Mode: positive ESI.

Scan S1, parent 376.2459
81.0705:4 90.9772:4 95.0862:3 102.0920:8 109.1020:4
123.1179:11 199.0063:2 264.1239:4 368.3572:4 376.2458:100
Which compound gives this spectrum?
Tentative composition C20H35NNaO4+. This ion alone may not settle the call. Estimated probability 0.77. Elutes at 5.2 min.
Peaks: 81.0705: C6H9+; 95.0862: C7H11+; 102.0920: C5H12NO+; 109.1020: C8H13+; 123.1179: C9H15+; 376.2458: precursor

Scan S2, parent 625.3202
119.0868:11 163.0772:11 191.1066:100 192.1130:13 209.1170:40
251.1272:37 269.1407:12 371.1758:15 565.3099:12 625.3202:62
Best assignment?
Unassigned. Elutes at 5.4 min.

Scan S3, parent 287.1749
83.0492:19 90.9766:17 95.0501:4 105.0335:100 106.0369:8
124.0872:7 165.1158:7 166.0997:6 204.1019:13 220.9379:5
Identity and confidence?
Ranked ion formulas (unconfirmed): C17H23N2O2+ 0.69. If right, neutral C17H22N2O2, [M+H]+. Under C17H23N2O2+: fragments: 204.1019 C12H14NO2+, 105.0335 C7H5O+, 95.0501 C6H7O+, 83.0492 C5H7O+. Elutes at 5.1 min.

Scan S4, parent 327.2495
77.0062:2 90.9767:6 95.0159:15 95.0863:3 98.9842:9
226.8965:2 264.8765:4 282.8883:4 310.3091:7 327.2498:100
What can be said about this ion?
Composition C17H36NaO4+; not identified further. This ion alone may not settle the call. Elutes at 5.4 min.

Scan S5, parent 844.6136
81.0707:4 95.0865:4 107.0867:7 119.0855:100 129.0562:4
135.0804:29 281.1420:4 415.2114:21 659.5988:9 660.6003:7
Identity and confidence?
Tentative composition C46H87NO10P+. This scan alone may not settle the call. Estimated probability 0.76. Elutes at 4.8 min.
Peaks: 107.0867: C8H11+; 119.0855: C9H11+; 135.0804: C9H11O+; 659.5988: C43H79O4+

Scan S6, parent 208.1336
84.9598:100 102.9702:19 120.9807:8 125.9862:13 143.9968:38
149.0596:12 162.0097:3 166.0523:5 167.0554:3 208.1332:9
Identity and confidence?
Tentative composition C12H18NO2+. Much of the strong signal is not assigned to this ion. Elutes at 5.0 min.

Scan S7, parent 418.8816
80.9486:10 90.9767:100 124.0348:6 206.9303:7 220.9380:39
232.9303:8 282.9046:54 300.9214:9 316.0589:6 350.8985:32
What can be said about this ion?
Likely inorganic or metal-containing ion. Estimated probability 0.80. Elutes at 4.5 min.

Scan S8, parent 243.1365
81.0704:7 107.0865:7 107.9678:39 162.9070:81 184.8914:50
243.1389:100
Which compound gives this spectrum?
Not annotated. Elutes at 5.1 min.

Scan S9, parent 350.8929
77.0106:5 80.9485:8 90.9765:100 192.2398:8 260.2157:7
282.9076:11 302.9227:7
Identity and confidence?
Likely inorganic or metal-containing ion. Estimated probability 0.80. Elutes at 4.7 min.

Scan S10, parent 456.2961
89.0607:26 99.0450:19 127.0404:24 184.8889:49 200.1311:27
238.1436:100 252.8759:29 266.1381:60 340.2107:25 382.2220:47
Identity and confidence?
Tentative composition C24H42NO7+. Estimated probability 0.77. Elutes at 5.3 min.
Peaks: 99.0450: C5H7O2+; 238.1436: C13H20NO3+; 266.1381: C14H20NO4+; 340.2107: C18H30NO5+; 382.2220: C20H32NO6+ (C4H10O lost)

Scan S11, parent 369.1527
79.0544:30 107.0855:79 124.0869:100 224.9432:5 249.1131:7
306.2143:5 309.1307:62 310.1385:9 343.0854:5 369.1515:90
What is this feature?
Ion C16H26NaO8+, likely [M+Na]+ of C16H26O8; structure open. Class: Carboxylic acids and derivatives. This scan alone may not settle the call. Estimated probability 0.90. Elutes at 3.9 min.
Structure candidates for C16H26O8 [M+Na]+, most likely first: 3,6,8-triacetyloxyoctyl acetate, CC(=O)OCCC(CCC(CCOC(C)=O)OC(C)=O)OC(C)=O (0.29); [6-acetyloxy-2,5-bis(acetyloxymethyl)hexyl] acetate, CC(=O)OCC(CCC(COC(C)=O)COC(C)=O)COC(C)=O (0.06); (3,5,6-triacetyloxy-2-methylheptyl) acetate, CC(=O)OCC(C)C(CC(OC(C)=O)C(C)OC(C)=O)OC(C)=O (0.05); not listed (0.60)
Peaks: 79.0544: C6H7+; 107.0855: C8H11+; 249.1131: C14H17O4+; 309.1307: C14H22NaO6+ (C2H4O2 lost); 369.1515: precursor

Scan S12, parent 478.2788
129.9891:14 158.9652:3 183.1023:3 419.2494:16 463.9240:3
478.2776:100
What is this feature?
Tentative composition C24H41NNaO7+. This ion alone may not settle the call. Elutes at 5.3 min.

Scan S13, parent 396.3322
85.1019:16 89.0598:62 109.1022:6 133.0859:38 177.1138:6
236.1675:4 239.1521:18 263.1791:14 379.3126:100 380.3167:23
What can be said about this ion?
Composition C20H46NO6+; not identified further. This scan alone may not settle the call. Elutes at 5.2 min.

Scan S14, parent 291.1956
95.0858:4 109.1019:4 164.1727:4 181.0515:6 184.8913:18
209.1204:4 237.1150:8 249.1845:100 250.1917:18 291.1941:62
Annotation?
Composition C18H27O3+; not identified further. This scan alone may not settle the call. Estimated probability 0.95. Elutes at 5.2 min.
Peaks: 95.0858: C7H11+; 109.1019: C8H13+; 249.1845: C16H25O2+ (C2H2O lost); 250.1917: C16H26O2+•; 291.1941: precursor

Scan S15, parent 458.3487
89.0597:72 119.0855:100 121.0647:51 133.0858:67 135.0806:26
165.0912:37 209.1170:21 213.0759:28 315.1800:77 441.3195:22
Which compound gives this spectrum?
Ion C25H48NO6+, likely [M+NH4]+ of C25H44O6; structure open. Estimated probability 0.78. Elutes at 5.4 min.
Structure candidates for C25H44O6 [M+NH4]+, most likely first: CCCCCCCCCc1ccc(OCCOCCOCCOCCOCCO)cc1 (0.43); CCCCCCC(C)(C)c1ccc(OCCOCCOCCOCCOCCO)cc1 (0.05); not listed (0.52)
Peaks: 119.0855: C9H11+; 121.0647: C8H9O+; 135.0806: C9H11O+; 165.0912: C10H13O2+; 209.1170: C12H17O3+; 213.0759: C10H13O5+; 315.1800: C16H27O6+; 441.3195: C25H45O6+ (NH3 lost)

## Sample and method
Source: Zea mays with Bacillus subtilis
Mass spectrometer: Q-Exactive
Preparation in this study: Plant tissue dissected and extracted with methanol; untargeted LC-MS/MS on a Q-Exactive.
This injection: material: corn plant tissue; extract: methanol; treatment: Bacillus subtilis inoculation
Data set: Corn-Bacillus Interaction V
Tags: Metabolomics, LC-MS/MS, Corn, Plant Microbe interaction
